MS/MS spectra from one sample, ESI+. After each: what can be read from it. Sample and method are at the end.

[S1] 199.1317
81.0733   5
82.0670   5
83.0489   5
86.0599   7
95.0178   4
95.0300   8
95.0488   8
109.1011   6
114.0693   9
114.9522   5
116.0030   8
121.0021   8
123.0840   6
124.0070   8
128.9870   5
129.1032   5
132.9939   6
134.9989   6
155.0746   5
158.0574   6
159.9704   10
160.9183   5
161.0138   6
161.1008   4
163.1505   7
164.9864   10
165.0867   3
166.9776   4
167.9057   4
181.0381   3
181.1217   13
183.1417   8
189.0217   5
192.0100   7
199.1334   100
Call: Losses from the precursor: H2O to 181.1217. Retention 3.2 min.

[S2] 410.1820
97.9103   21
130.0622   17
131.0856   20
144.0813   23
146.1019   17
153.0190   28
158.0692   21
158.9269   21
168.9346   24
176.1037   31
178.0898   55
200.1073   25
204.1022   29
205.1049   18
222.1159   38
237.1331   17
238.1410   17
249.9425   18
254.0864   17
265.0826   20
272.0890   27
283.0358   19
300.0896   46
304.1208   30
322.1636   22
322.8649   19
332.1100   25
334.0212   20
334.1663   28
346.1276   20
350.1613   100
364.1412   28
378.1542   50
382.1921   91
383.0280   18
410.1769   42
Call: Losses from the precursor: CH4O to 378.1542, C2H6O to 364.1412, C2H4O2 to 350.1613. Retention 3.3 min.

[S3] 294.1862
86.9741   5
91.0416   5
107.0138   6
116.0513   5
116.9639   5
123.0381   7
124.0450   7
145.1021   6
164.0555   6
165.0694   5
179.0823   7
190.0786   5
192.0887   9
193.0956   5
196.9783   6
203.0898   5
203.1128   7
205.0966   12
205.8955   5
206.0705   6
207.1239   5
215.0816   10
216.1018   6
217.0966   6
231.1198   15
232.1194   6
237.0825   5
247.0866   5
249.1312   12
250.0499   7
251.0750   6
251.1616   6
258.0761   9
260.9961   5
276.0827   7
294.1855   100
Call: Ion formula probably C20H24NO+. Retention 3.3 min.

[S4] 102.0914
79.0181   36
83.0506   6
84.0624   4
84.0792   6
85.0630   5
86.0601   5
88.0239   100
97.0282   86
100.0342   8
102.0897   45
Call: Ion formula probably C5H12NO+. The call may need more than this one scan. Much of the strong signal is not assigned to this ion. Retention 3.4 min.

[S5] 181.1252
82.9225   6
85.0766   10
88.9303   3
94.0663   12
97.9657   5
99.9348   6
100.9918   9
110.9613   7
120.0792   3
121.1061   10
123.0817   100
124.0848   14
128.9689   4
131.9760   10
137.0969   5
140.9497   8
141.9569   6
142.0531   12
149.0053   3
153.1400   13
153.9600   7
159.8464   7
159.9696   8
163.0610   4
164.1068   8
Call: Not annotated. Retention 3.4 min.

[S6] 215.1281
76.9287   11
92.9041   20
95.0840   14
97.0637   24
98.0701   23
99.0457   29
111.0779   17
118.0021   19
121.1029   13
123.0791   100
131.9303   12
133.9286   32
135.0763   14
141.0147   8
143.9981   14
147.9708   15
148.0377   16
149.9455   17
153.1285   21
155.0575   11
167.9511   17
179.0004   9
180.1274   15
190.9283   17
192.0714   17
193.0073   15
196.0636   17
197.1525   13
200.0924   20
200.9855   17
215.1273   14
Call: Ion formula probably C11H19O4+. Much of the strong signal is not assigned to this ion. Retention 3.4 min.

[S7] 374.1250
83.0465   4
97.1014   4 [C7H13+]
127.0561   7
142.0695   6
158.0620   5
167.0732   5
168.0793   6
170.0582   10 [C8H10O4+•]
173.0885   4
184.0775   36
185.0793   4
198.0567   10 [C12H8NO2+]
200.0652   6
212.0709   5 [C13H10NO2+]
225.1577   5
240.0662   9 [C14H10NO3+]
244.0607   10 [C13H10NO4+]
254.0462   9 [C14H8NO4+]
268.0616   38 [C15H10NO4+]
272.0546   8 [C14H10NO5+]
286.0716   29 [C15H12NO5+ loss of C4H8O2]
287.0782   5
296.0565   34 [C16H10NO5+ loss of C3H10O2]
297.0543   10
300.0877   14 [C16H14NO5+ loss of C3H6O2]
312.0998   4
314.0688   42 [C16H12NO6+ loss of C3H8O]
314.0994   14
315.0805   9
328.0807   43 [C17H14NO6+ loss of C2H6O]
329.0862   18
342.1084   8
345.7870   4
346.0936   100 [C17H16NO7+ loss of C2H4]
347.0955   32
347.3041   4
Call: Ion formula probably C19H20NO7+. (p = 0.55). Retention 3.4 min.

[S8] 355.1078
84.0272   5
117.0679   5
123.0422   5
136.0743   5
143.0588   5
158.0723   8 [C9H8N3+]
159.0800   8 [C11H11O+]
165.0678   6
172.0505   6 [C9H6N3O+]
175.0943   7
187.0722   6 [C7H11N2O4+]
188.1063   7 [C12H14NO+]
203.1087   7
212.0663   6 [C8H10N3O4+]
219.0951   5 [C12H15N2S+]
222.0605   5
225.0744   7
227.0683   7
229.0741   8
242.0915   8 [C13H12N3O2+]
243.0919   7 [C9H15N4O2S+]
244.1005   7 [C11H18NO3S+]
259.1195   100 [C13H15N4O2+ loss of CH4O3S]
260.1158   26 [C14H16N2O3+•]
305.0704   99 [C13H13N4O3S+ loss of CH6O2]
306.0768   10
321.0632   5 [C13H13N4O4S+ loss of CH6O]
323.0799   16 [C13H15N4O4S+ loss of CH4O]
331.0024   5
332.9739   5
338.1393   10
339.2410   7
353.0249   5
353.1234   6
353.2511   8
355.1082   5 [C14H19N4O5S+ precursor]
Call: Ion C14H19N4O5S+, likely [M+H]+ of C14H18N4O5S; structure open. This scan alone may not settle the call. (p = 0.88). Retention 3.5 min.

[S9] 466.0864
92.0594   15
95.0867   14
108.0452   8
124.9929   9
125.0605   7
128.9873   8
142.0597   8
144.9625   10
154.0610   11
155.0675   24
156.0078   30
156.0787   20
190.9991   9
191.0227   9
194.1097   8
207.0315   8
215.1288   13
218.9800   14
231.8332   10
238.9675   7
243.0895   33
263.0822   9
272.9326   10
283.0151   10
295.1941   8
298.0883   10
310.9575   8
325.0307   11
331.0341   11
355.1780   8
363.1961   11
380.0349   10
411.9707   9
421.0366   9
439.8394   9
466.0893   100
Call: Unknown. Retention 3.5 min.

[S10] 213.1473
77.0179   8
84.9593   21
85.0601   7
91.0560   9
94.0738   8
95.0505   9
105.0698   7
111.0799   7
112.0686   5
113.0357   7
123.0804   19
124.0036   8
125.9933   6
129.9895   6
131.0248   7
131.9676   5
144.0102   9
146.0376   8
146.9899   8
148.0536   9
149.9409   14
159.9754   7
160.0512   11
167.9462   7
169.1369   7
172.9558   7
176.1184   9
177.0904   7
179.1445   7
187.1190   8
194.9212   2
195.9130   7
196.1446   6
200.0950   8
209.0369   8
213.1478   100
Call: Ion formula probably C12H21O3+. This scan alone may not settle the call. Retention 3.5 min.

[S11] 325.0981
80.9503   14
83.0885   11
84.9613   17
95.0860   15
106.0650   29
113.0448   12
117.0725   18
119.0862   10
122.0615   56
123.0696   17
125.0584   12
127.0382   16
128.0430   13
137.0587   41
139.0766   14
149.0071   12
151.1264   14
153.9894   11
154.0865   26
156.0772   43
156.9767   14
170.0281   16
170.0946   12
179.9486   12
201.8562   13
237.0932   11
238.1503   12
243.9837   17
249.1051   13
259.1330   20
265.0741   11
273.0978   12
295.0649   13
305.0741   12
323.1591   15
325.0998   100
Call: Unknown. Retention 3.5 min.

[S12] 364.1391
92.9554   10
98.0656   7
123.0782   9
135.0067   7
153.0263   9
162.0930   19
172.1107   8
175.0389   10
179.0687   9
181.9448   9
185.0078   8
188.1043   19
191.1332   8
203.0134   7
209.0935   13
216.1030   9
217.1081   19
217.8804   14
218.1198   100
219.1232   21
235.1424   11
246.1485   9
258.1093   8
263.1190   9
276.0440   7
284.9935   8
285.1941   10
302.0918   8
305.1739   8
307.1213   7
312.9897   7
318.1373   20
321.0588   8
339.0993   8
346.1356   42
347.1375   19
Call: Ion formula probably C18H22NO7+. Much of the strong signal is not assigned to this ion. Retention 3.5 min.

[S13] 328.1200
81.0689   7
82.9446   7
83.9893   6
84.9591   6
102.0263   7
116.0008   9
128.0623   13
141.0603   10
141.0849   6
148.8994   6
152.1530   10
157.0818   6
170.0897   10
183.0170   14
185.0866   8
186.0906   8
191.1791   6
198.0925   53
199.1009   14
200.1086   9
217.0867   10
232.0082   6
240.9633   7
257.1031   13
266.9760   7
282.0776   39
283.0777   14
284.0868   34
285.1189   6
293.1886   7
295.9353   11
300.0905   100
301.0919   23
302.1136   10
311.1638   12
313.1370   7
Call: Losses from the precursor: C2H6O to 282.0776. Retention 3.6 min.

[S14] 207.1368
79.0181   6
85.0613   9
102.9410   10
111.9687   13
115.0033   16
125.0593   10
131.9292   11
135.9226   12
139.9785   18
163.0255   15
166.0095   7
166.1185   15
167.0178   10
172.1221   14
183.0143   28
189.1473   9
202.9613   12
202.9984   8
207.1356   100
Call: Unassigned. Retention 3.6 min.

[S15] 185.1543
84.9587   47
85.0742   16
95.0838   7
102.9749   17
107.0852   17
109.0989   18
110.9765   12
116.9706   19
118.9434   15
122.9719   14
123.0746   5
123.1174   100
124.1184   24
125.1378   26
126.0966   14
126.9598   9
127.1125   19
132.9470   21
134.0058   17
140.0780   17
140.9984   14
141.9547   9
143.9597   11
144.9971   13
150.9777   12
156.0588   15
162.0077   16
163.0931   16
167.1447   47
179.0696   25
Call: Ion C11H21O2+, likely [M+H]+ of C11H20O2; structure open. Much of the strong signal is not assigned to this ion. Retention 3.6 min.

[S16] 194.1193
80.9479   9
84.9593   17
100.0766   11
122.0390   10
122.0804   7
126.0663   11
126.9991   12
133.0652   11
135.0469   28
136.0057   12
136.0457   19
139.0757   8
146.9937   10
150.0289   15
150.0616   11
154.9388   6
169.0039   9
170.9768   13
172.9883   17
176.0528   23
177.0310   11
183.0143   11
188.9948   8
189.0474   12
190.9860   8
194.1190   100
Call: Ion formula probably C11H16NO2+. This scan alone may not settle the call. Much of the strong signal is not assigned to this ion. Retention 3.8 min.

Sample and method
Mass spectrometer: maXis
This injection: run type: pooled QC
Title: CMI - UVA Fecal Metabolomics 10.11.2018
Repository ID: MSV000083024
